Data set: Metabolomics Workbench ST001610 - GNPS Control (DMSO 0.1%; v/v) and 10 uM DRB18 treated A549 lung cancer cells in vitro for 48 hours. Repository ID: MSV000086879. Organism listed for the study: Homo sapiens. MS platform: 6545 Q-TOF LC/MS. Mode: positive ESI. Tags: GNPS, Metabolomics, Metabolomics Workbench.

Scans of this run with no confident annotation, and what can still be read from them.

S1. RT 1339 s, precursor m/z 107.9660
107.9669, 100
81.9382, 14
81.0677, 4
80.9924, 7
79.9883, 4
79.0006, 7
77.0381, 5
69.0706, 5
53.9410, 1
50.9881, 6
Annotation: Not annotated.

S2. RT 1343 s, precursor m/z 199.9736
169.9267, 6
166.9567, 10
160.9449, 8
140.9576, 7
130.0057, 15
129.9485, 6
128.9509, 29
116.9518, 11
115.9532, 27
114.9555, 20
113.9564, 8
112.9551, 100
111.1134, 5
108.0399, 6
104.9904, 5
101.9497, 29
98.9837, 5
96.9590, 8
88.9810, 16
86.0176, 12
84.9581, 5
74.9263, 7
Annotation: Likely inorganic or metal-containing ion.

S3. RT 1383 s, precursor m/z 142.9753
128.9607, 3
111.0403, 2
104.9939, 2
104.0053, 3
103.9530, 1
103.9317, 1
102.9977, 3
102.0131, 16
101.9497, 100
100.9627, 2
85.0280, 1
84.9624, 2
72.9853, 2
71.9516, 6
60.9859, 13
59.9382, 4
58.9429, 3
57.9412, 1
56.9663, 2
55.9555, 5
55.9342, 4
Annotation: Likely inorganic or metal-containing ion.
